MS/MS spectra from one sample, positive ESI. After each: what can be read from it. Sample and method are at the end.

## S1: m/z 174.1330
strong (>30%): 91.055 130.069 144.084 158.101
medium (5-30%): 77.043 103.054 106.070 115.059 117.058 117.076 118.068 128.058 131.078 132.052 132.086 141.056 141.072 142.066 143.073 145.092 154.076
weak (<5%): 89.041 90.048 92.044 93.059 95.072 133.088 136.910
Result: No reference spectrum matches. No formula scored well. Mass differences fit C3H6 to 132.086, C3H9N to 115.059, C5H8 to 106.070. tR 245 s.

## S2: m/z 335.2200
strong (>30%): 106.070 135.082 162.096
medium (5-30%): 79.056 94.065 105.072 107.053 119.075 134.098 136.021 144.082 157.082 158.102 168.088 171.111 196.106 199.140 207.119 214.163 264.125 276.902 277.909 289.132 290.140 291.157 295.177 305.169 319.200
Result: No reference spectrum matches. No formula scored well. By mass alone: 144.082 C10H10N+, 134.098 C9H12N+, 94.065 C6H8N+. tR 247 s.

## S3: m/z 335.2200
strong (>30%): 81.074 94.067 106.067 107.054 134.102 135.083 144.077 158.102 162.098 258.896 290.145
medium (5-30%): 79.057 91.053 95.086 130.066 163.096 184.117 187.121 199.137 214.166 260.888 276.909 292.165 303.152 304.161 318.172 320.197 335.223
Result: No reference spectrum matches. No formula scored well. By mass alone: 144.077 C5H10N3O2+, 130.066 C9H8N+, 95.086 C7H11+. tR 249 s.

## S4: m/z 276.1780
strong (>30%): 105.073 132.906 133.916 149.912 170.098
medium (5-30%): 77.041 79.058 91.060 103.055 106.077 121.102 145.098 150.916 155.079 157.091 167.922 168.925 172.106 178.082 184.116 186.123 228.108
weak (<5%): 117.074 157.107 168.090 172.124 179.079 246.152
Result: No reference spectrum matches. No formula scored well. By mass alone: 121.102 C9H13+, 103.055 C8H7+. tR 249 s.

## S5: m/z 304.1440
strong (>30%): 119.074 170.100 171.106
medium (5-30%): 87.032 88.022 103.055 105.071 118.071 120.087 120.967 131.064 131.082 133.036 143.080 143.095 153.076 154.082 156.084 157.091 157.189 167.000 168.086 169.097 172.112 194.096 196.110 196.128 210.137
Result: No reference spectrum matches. No formula scored well. By mass alone: 105.071 C8H9+, 103.055 C8H7+. tR 250 s.

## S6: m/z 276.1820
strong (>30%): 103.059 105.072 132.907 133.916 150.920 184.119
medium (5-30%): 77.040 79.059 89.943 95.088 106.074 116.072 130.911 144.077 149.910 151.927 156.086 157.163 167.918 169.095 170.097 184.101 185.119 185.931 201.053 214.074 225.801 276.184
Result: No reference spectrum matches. No formula scored well. tR 250 s.

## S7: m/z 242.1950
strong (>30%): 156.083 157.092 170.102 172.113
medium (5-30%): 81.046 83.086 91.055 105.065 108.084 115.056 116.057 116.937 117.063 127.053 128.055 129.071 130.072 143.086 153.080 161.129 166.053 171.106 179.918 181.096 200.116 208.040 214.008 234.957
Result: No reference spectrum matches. No formula scored well. By mass alone: 83.086 C6H11+. tR 251 s.

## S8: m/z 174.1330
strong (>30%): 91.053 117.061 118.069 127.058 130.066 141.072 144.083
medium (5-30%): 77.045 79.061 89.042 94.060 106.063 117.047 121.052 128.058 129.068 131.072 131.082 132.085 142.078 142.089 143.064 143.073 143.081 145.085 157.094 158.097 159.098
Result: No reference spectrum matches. No formula scored well. Mass differences fit C3H6 to 132.085, C4H8 to 118.069. tR 254 s.

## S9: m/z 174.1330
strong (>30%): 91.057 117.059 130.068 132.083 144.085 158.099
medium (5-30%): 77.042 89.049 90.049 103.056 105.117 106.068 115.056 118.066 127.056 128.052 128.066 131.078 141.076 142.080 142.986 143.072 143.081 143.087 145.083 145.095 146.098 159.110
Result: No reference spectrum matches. No formula scored well. tR 256 s.

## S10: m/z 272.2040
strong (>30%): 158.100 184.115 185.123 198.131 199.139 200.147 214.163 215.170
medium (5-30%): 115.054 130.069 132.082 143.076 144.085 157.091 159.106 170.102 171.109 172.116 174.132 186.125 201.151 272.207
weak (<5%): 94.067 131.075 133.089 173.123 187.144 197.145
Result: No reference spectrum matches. No formula scored well. By mass alone: 132.082 C9H10N+. tR 256 s.

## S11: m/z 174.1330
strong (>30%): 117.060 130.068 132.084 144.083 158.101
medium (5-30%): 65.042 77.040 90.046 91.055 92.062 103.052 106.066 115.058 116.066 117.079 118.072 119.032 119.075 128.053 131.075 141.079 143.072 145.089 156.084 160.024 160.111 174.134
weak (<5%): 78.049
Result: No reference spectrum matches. No formula scored well. Mass differences fit C3H9N to 115.058. tR 256 s.

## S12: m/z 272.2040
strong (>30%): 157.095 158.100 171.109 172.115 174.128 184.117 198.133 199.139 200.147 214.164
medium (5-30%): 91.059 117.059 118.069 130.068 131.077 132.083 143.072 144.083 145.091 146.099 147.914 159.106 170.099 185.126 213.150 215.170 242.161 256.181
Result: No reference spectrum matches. No formula scored well. tR 257 s.

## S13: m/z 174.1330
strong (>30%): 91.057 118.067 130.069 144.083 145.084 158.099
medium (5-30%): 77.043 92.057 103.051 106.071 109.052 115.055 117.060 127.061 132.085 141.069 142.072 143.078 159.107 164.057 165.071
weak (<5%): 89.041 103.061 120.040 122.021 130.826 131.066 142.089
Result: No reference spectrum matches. No formula scored well. Mass differences fit C3H6 to 132.085, C5H8 to 106.071. tR 257 s.

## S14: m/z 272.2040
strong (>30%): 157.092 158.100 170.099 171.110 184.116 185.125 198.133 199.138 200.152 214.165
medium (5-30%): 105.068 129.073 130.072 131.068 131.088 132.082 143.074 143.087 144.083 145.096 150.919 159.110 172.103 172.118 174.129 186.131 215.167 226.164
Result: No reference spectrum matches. No formula scored well. By mass alone: 174.129 C12H16N+, 132.082 C9H10N+. tR 258 s.

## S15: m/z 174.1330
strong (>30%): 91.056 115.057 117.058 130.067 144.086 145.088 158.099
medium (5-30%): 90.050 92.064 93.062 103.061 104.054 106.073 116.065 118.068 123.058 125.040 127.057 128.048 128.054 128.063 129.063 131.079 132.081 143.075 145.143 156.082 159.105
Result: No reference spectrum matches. No formula scored well. tR 258 s.

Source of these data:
Organism or sample type: Bacillus velezensis and Burkholderia glumae
Instrument: Xevo G2 Q-Tof
Study design: Bacillus velezensis was grown alone and in co-culture with the pathogens Burkholderia glumae, Gaeumannomyces graminis and Rhizoctonia solani on LB or PDA. Extracts from monocultures, co-culture zones and interaction zones were compared with medium blanks to study metabolites produced during antagonism.
Preparation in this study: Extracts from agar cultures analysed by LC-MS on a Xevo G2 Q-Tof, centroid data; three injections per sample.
This injection: setting: co-culture zone, B. velezensis side; treatment: co-culture with B. glumae
Dataset: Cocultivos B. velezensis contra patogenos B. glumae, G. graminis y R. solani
